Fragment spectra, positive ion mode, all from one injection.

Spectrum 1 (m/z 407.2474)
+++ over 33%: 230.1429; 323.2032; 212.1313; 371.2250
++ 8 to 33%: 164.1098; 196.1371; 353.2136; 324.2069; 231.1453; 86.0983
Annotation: Mass differences fit 2 H2O to 371.2250, 3 H2O to 353.2136. Small ions: 86.0983 C5H12N+. Observed at 116 s.

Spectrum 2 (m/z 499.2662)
+++ over 33%: 143.1219; 129.1060; 171.1176 [C13H15+]; 86.0994; 302.1442; 201.1287 [C14H17O+]
++ 8 to 33%: 286.1486; 231.1039; 348.1645; 70.0684
Annotation: Ion formula probably C20H35N8O7+. The call may need more than this one scan. (p = 0.54). Observed at 145 s.

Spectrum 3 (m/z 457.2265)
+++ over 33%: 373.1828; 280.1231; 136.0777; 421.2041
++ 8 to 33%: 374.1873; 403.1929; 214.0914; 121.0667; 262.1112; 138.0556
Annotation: Mass differences fit 2 H2O to 421.2041, 3 H2O to 403.1929. Ranked ion formulas (unconfirmed): C24H33N4O3S+ (100% of fragment height). Observed at 105 s.

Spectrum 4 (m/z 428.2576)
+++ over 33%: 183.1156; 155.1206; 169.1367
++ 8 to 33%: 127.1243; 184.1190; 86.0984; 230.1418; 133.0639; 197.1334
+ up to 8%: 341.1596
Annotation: Small ions: 127.1243 C7H15N2+, 86.0984 C5H12N+. Observed at 104 s.

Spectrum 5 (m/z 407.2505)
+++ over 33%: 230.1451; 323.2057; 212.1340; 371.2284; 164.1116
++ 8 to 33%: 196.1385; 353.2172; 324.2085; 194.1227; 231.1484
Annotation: Mass differences fit 2 H2O to 371.2284, 3 H2O to 353.2172. Observed at 142 s.

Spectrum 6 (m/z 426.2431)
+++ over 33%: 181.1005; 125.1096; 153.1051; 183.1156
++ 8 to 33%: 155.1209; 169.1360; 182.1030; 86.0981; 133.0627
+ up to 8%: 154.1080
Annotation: Small ions: 169.1360 C9H17N2O+, 125.1096 C7H13N2+, 86.0981 C5H12N+. Observed at 111 s.

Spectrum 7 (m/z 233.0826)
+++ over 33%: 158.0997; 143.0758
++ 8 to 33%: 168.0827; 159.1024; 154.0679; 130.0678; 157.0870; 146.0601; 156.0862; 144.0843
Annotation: Likely calcium adduct ion: CaC7H17N2O4+. (p = 0.52). Observed at 115 s.

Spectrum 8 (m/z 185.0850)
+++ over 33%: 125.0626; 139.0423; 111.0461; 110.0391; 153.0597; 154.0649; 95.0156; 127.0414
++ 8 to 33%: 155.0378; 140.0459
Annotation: Mass differences fit CH4O to 153.0597, C2H6O to 139.0423, C2H4O2 to 125.0626. Small ions: 111.0461 C6H7O2+. Observed at 132 s.

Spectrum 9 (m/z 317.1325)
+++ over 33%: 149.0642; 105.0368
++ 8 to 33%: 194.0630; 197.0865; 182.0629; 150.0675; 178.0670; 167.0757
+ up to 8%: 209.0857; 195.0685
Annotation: Ranked ion formulas (unconfirmed): C17H18FN2O3+ (97% of fragment height); C17H21N2O2S+ (97% of fragment height). The first would be C17H17FN2O3 as [M+H]+. Observed at 150 s.

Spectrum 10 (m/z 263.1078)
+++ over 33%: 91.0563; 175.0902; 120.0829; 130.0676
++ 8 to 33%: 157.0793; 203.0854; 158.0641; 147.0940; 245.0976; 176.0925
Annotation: Mass differences fit H2O to 245.0976, C2H4O2 to 203.0854. Ranked ion formulas (unconfirmed): C10H19N2O4S+ (98% of fragment height). Observed at 118 s.

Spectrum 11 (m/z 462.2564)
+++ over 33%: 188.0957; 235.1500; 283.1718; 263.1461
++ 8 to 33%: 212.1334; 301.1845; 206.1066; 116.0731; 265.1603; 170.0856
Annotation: Ion formula probably C19H36N5O8+. Another ion of the same compound would help confirm this. (p = 0.59). Observed at 134 s.

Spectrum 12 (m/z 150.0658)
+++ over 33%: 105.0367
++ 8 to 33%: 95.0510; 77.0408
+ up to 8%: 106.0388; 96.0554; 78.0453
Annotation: Ion C7H8N3O+, likely [M+H]+ of C7H7N3O; structure open. Some main peaks are unassigned, so the spectrum may be mixed. Observed at 108 s.

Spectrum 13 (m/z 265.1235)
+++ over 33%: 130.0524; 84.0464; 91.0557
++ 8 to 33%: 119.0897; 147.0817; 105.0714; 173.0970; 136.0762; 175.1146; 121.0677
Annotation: Small ions: 84.0464 C4H6NO+. Commonly read as 84.0464 (glutamate or glutamine fragment), though other structures fit. Observed at 112 s.

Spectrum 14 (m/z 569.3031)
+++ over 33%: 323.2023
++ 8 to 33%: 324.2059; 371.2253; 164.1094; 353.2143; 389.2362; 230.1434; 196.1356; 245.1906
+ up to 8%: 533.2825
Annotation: Mass differences fit C6H12O6 to 389.2362. Ranked ion formulas (unconfirmed): C35H41N2O5+ (97% of fragment height). Observed at 108 s.

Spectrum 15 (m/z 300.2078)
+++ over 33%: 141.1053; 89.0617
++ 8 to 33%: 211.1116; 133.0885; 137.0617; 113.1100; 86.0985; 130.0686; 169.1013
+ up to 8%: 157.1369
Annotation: Small ions: 89.0617 C4H9O2+, 86.0985 C5H12N+. Commonly read as 89.0617 (polyethylene glycol unit), though other structures fit. Observed at 125 s.

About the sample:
Sample origin: Homo sapiens
MS platform: maXis
Preparation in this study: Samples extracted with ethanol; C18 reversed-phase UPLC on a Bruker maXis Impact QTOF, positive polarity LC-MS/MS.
Sample: clinical group: healthy late preterm infant; method: C18 RP-UPLC maXis Impact positive mode; material: feces
MassIVE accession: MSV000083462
